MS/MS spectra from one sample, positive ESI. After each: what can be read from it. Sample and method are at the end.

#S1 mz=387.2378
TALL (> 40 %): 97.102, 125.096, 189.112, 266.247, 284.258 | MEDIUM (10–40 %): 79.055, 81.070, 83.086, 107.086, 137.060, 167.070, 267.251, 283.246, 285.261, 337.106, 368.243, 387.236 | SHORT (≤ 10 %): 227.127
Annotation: Composition C20H35O7+; not identified further. A better scan would help confirm this. (p = 0.95). Eluted at 3.9 min.

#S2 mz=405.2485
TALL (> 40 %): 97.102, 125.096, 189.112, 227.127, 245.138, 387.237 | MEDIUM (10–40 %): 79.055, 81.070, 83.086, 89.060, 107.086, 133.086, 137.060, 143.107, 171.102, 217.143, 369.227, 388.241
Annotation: Mass differences fit H2O to 387.237, 2 H2O to 369.227. Tentative composition C20H37O8+. Eluted at 3.9 min.

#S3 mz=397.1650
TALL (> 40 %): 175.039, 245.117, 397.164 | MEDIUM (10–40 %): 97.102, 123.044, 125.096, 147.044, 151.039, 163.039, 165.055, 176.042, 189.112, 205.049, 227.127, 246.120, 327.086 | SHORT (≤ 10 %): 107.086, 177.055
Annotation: Tentative composition C23H25O6+. (p = 0.68). Eluted at 4.0 min.

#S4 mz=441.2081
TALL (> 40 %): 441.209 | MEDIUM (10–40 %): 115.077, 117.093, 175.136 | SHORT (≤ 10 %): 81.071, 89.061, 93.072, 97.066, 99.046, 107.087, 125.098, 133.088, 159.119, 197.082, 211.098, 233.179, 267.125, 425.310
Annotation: Composition C20H34NaO9+; not identified further. Another ion of the same compound would help confirm this. Eluted at 3.8 min.

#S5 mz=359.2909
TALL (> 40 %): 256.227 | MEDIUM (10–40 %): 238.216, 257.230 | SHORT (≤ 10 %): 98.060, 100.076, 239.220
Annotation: Ranked ion formulas (unconfirmed): C19H39N2O4+, score 0.64. If right, neutral C19H38N2O4, [M+H]+. Assuming C19H39N2O4+: assigned ions: 256.227 C15H30NO2+, 238.216 C15H28NO+. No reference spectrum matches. Eluted at 3.8 min.

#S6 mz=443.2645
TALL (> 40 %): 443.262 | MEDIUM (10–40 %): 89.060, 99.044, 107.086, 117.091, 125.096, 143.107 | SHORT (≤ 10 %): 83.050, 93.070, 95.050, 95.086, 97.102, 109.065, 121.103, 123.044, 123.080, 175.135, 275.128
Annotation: Fragments with one fitting formula: 143.107 C8H15O2+, 125.096 C8H13O+, 117.091 C6H13O2+, 107.086 C8H11+, 99.044 C5H7O2+. No confident formula. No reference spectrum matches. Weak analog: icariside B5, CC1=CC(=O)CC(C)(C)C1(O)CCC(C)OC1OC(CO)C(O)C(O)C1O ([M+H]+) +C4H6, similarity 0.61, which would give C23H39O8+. Eluted at 3.9 min.

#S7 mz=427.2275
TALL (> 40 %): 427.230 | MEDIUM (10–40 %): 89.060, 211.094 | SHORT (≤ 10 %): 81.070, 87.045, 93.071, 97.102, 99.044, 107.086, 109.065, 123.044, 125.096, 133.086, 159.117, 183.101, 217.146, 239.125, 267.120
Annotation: Tentative composition C20H36NaO8+. Eluted at 3.8 min.

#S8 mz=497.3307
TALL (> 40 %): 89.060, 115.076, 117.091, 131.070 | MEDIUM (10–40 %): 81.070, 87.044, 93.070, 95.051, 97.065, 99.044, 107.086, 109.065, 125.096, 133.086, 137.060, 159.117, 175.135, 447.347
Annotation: Fragments with one fitting formula: 159.117 C12H15+, 131.070 C6H11O3+, 117.091 C6H13O2+, 115.076 C6H11O2+, 89.060 C4H9O2+. Possible markers: 89.060 (polyethylene glycol unit). No confident formula. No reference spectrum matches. Eluted at 4.0 min.

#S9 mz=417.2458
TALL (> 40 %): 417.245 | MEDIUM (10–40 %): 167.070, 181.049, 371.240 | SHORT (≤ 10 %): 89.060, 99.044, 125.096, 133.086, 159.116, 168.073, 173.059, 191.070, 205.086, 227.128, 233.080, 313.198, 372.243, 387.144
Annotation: Mass differences fit CH2O2 to 371.240. Ion C19H38NaO8+, likely [M+Na]+ of C19H38O8; structure open. Another ion of the same compound would help confirm this. (p = 0.73). Eluted at 3.9 min.

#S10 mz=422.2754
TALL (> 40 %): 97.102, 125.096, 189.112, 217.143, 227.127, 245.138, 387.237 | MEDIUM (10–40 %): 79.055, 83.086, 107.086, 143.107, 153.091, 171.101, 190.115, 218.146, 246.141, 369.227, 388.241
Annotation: Mass differences fit H2O + NH3 to 387.237. Tentative composition C20H40NO8+. Eluted at 3.8 min.

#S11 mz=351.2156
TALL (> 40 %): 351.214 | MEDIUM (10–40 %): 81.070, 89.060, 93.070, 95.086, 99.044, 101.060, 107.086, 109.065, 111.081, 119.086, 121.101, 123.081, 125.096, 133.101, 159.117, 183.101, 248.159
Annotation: Fragments with one fitting formula: 159.117 C12H15+, 107.086 C8H11+, 99.044 C5H7O2+, 95.086 C7H11+, 89.060 C4H9O2+. Possible markers: 89.060 (polyethylene glycol unit). No confident formula. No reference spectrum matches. Eluted at 4.0 min.

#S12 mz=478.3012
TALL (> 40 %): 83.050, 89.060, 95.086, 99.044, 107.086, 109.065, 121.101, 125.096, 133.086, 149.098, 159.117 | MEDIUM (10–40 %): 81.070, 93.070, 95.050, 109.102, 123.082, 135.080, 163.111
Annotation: Peaks explained: 125.096 C8H13O+, 89.060 C4H9O2+. Tentative composition C23H44NO9+. (p = 0.58). Eluted at 4.0 min.

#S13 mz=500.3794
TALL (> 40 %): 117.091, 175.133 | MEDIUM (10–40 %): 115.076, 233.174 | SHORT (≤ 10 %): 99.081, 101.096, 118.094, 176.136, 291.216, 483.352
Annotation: [M+NH4]+ of C24H50O9, probably PPG (8), CC(O)COC(C)COC(C)COC(C)COC(C)COC(C)COC(C)COC(C)CO. (p = 0.77). Eluted at 3.9 min.
Structure candidates for C24H50O9 [M+NH4]+, most likely first: PPG (8), CC(O)COC(C)COC(C)COC(C)COC(C)COC(C)COC(C)COC(C)CO, p=77% | OCCCOCCCOCCCOCCCOCCCOCCCOCCCOCCCO, p=5% | CC(O)COC(C)COC(C)COC(C)COCC(C)OCC(C)OCC(C)OCC(C)O, p=4% | not listed, p=14%

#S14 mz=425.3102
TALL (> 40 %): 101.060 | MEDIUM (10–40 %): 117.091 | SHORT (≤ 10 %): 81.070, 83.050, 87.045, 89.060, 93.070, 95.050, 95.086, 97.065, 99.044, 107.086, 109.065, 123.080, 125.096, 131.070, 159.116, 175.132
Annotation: [M+H]+ of C21H44O8; a weak lead is PPG (7), CC(O)COC(C)COC(C)COC(C)COC(C)COC(C)COC(C)CO or something close to it. A better scan would help confirm this. (p = 0.51). Eluted at 4.0 min.
Structure candidates for C21H44O8 [M+H]+, most likely first: PPG (7), CC(O)COC(C)COC(C)COC(C)COC(C)COC(C)COC(C)CO, p=23% | not listed, p=77%

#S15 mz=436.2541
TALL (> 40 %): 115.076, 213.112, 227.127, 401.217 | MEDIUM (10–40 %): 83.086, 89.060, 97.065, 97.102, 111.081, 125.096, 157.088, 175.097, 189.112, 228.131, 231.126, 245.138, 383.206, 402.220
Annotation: Mass differences fit H2O + NH3 to 401.217. Tentative composition C20H38NO9+. (p = 0.85). Eluted at 3.8 min.

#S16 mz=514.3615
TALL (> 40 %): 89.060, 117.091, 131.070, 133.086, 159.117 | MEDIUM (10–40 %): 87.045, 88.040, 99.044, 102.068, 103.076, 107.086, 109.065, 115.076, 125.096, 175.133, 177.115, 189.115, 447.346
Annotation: Fragments with one fitting formula: 159.117 C12H15+, 131.070 C6H11O3+, 117.091 C6H13O2+, 89.060 C4H9O2+, 87.045 C4H7O2+. Possible markers: 89.060 (polyethylene glycol unit). No confident formula. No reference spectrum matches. Eluted at 4.0 min.

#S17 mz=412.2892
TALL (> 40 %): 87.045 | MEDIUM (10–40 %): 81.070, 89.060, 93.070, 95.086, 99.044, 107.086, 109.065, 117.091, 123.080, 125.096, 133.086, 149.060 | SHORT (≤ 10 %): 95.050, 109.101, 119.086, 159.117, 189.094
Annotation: Ion C19H42NO8+, likely [M+NH4]+ of C19H38O8; structure open. (p = 0.77). Eluted at 4.0 min.

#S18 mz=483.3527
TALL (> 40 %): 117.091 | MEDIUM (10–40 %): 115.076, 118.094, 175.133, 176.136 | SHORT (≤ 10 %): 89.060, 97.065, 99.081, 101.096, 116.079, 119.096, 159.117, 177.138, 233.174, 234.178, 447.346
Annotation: Tentatively PPG (8), CC(O)COC(C)COC(C)COC(C)COC(C)COC(C)COC(C)COC(C)CO (C24H50O9, [M+H]+). (p = 0.60). Eluted at 3.9 min.
Structure candidates for C24H50O9 [M+H]+, most likely first: PPG (8), CC(O)COC(C)COC(C)COC(C)COC(C)COC(C)COC(C)COC(C)CO, p=60% | OCCCOCCCOCCCOCCCOCCCOCCCOCCCOCCCO, p=3% | CC(O)COC(C)COC(C)COC(C)COCC(C)OCC(C)OCC(C)OCC(C)O, p=3% | not listed, p=34%

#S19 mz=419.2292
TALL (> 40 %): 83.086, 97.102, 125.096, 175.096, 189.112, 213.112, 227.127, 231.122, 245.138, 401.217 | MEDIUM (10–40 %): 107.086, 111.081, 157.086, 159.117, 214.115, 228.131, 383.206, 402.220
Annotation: Assigned ions: 227.127 C12H19O4+, 213.112 C11H17O4+. Tentative composition C20H35O9+. Eluted at 3.8 min.

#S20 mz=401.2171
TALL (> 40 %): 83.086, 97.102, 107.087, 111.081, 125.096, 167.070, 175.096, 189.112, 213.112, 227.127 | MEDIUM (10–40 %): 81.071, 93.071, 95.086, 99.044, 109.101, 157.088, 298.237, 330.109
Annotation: Fragments with one fitting formula: 125.096 C8H13O+, 111.081 C7H11O+, 97.102 C7H13+, 95.086 C7H11+, 83.086 C6H11+. Ranked ion formulas (unconfirmed): C20H33O8+, score 0.50. If right, neutral C20H32O8, [M+H]+. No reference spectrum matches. Eluted at 3.9 min.

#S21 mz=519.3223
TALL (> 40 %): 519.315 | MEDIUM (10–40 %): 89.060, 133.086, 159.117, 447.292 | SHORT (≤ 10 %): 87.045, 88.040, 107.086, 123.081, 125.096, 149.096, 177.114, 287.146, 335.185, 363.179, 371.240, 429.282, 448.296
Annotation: Fragments with one fitting formula: 159.117 C12H15+, 125.096 C8H13O+, 89.060 C4H9O2+, 88.040 C3H6NO2+, 87.045 C4H7O2+. Possible markers: 89.060 (polyethylene glycol unit). No confident formula. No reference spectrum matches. Eluted at 4.0 min.

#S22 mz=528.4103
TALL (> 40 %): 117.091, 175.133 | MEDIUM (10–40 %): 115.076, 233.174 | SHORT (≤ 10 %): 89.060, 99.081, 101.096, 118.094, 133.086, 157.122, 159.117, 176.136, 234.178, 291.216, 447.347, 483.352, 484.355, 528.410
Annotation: Ion C26H58NO9+, likely [M+NH4]+ of C26H54O9; structure open. (p = 0.86). Eluted at 3.9 min.
Structure candidates for C26H54O9 [M+NH4]+, most likely first: CCOCC(C)OCC(C)OCC(C)OCC(C)OCC(C)OCC(C)OCC(C)OCC(C)O, p=24% | CCOC(C)COC(C)COC(C)COC(C)COC(C)COC(C)COC(C)COC(C)CO, p=15% | not listed, p=61%

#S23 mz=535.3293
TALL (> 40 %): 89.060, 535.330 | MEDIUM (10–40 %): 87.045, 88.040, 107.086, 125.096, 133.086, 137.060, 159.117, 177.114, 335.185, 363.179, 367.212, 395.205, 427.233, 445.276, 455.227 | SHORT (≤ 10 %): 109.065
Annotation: Fragments with one fitting formula: 159.117 C12H15+, 125.096 C8H13O+, 89.060 C4H9O2+, 88.040 C3H6NO2+, 87.045 C4H7O2+. Possible markers: 89.060 (polyethylene glycol unit). No confident formula. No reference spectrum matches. Eluted at 4.0 min.

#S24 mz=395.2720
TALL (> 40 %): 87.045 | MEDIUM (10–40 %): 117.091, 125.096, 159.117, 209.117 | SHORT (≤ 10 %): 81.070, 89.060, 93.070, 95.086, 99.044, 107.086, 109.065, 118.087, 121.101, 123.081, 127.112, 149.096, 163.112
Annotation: Fragments with one fitting formula: 159.117 C12H15+, 125.096 C8H13O+, 118.087 C5H12NO2+, 117.091 C6H13O2+, 87.045 C4H7O2+. Ranked ion formulas (unconfirmed): C22H39N2O2S+, score 0.23. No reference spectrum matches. Eluted at 3.9 min.

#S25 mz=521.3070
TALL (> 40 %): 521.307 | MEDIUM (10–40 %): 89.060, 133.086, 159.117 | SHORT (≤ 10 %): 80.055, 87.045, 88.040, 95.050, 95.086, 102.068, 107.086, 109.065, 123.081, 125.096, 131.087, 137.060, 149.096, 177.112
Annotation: Tentative composition C27H46NaO8+. This spectrum alone may not be enough to confirm it. (p = 0.55). Eluted at 4.0 min.
Structure candidates for C27H46O8 [M+Na]+, most likely first: 2,3-diacetyloxypropyl 12-acetyloxyoctadec-9-enoate, CCCCCCC(CC=CCCCCCCCC(=O)OCC(COC(C)=O)OC(C)=O)OC(C)=O, p=15% | 2,3-diacetyloxypropyl (E)-3-acetyloxyoctadec-9-enoate, CCCCCCCCC=CCCCCCC(CC(=O)OCC(COC(C)=O)OC(C)=O)OC(C)=O, p=10% | not listed, p=75%

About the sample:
Listed for the study as a whole: Homo sapiens, environmental samples
Instrument: Orbitrap (Q-Exactive)
Study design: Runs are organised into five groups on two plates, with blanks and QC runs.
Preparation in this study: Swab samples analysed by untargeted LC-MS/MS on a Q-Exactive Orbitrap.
Material: swab
MassIVE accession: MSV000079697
